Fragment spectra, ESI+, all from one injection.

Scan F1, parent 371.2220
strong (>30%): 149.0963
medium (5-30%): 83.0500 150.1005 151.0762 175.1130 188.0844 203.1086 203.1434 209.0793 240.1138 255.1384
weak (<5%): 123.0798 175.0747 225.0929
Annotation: Best ion formula, uncertain: C23H31O4+. Estimated probability 0.70. It comes off at 7.5 min.
Annotated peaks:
  255.1384 = C17H19O2+ (C6H12O2 lost)
  203.1434 = C14H19O+ (C9H12O3 lost)
  175.1130 = C12H15O+ (C11H16O3 lost)
  151.0762 = C9H11O2+
  149.0963 = C10H13O+
  123.0798 = C8H11O+
  83.0500 = C5H7O+

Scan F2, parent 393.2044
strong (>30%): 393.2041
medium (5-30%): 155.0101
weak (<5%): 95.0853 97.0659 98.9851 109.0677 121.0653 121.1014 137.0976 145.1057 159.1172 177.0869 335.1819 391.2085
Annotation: Best ion formula, uncertain: C23H30NaO4+. Another ion of the same compound would help confirm this. Estimated probability 0.69. It comes off at 7.5 min.
Annotated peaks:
  393.2041 = precursor
  159.1172 = C12H15+
  121.1014 = C9H13+
  121.0653 = C8H9O+
  97.0659 = C6H9O+
  95.0853 = C7H11+

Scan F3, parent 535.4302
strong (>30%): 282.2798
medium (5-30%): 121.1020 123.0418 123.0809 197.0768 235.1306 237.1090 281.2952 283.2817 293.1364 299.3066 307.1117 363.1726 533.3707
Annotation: Fragments with one fitting formula: 123.0809 C8H11O+, 121.1020 C9H13+. It comes off at 11.2 min.

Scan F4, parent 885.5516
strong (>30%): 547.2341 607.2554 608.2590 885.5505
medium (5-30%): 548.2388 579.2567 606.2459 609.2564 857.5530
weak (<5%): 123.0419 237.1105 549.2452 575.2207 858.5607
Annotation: Ion C55H73N4O6+, likely [M+H]+ of C55H72N4O6; structure open. Estimated probability 0.89. It comes off at 12.6 min.
Annotated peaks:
  885.5505 = precursor
  607.2554 = C35H35N4O6+
  547.2341 = C33H31N4O4+
Chance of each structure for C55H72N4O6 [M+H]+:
  0.30 C=CC1=C(C)C2=NC1=CC1=NC(=C(CC)C1=CO)C=c1[nH]c3c(c1C)C(=O)C(C(=O)OC)C=3C1=NC(=C2)C(C)C1CCC(=O)OCC=C(C)CCCC(C)CCCC(C)CCCC(C)C
  0.07 C=CC1=C(C)C2=NC1=CC1=NC(=CC3=NC4=C(C5=NC(=C2)C(C)C5CCC(=O)OCC=C(C)CCCC(C)CCCC(C)CCCC(C)C)C(O)(C(=O)OC)C(=O)C4=C3C)C(CC)=C1C
  0.04 C=CC1=C2C=C3N=C(C=c4[nH]c5c(c4C)C(=O)C(C(=O)OC)C=5C4=NC(=CC(=N2)C1=CO)C(C)C4CCC(=O)OCC=C(C)CCCC(C)CCCC(C)CCCC(C)C)C(CC)=C3C
  0.59 other

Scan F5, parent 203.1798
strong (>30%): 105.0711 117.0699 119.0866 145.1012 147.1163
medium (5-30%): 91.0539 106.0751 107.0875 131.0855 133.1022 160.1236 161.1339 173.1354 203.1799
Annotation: Best ion formula, uncertain: C15H23+. This spectrum alone may not be enough to confirm it. Estimated probability 0.71. It comes off at 8.0 min.
Annotated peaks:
  203.1799 = precursor
  147.1163 = C11H15+ (C4H8 lost)
  145.1012 = C11H13+ (C4H10 lost)
  133.1022 = C10H13+ (C5H10 lost)
  131.0855 = C10H11+ (C5H12 lost)
  119.0866 = C9H11+ (C6H12 lost)
  117.0699 = C9H9+ (C6H14 lost)
  105.0711 = C8H9+ (C7H14 lost)
  91.0539 = C7H7+ (C8H16 lost)

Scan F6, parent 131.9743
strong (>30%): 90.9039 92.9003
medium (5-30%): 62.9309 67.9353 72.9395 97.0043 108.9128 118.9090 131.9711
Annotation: Likely inorganic or metal-containing ion. Estimated probability 0.65. It comes off at 13.3 min.

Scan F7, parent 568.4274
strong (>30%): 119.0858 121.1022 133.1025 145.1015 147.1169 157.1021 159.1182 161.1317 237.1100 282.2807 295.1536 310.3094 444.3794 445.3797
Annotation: Fragments with one fitting formula: 157.1021 C12H13+, 147.1169 C11H15+, 145.1015 C11H13+, 119.0858 C9H11+. It comes off at 11.5 min.

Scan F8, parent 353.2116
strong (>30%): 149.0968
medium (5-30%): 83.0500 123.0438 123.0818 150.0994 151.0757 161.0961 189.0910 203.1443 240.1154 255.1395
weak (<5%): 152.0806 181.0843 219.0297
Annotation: Best ion formula, uncertain: C23H29O3+. Estimated probability 0.80. It comes off at 7.5 min.
Annotated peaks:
  255.1395 = C17H19O2+ (C6H10O lost)
  203.1443 = C14H19O+ (C9H10O2 lost)
  189.0910 = C12H13O2+ (C11H16O lost)
  161.0961 = C11H13O+ (C12H16O2 lost)
  151.0757 = C9H11O2+
  149.0968 = C10H13O+
  123.0438 = C7H7O2+
  83.0500 = C5H7O+
Chance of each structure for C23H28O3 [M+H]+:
  0.21 CCCc1ccc(C2COc3c(ccc4c3CCC(C)(C)O4)C2)c(O)c1
  0.06 CCCc1ccc(C2COc3c(ccc4c3CCC(C)(C)O4)C2)cc1O
  0.73 other

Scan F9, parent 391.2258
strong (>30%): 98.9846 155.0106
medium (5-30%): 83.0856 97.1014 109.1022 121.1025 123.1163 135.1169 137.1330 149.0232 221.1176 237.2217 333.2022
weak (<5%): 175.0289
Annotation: Ion C19H36O6P+, likely [M+H]+ of C19H35O6P; structure open. Estimated probability 0.79. It comes off at 7.1 min.
Annotated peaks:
  237.2217 = C16H29O+ (C3H7O5P lost)
  155.0106 = C3H8O5P+
  149.0232 = C8H5O3+
  137.1330 = C10H17+
  135.1169 = C10H15+
  123.1163 = C9H15+
  109.1022 = C8H13+
  98.9846 = H4O4P+
  97.1014 = C7H13+
  83.0856 = C6H11+

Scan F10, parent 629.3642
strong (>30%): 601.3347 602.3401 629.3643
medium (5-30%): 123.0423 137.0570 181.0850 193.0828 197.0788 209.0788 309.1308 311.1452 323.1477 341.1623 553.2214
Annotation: Mass differences fit C2H4 to 601.3347. It comes off at 8.1 min.

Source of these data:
Source given for the study: food metagenome
Instrument: maXis
Run details: extract: ethanol; material: food and beverage; method: C18 RP-UHPLC, Bruker maXis Impact Q-TOF, positive mode LC-MS/MS
Title: Global Foodomics dataset 3500
Tags: food
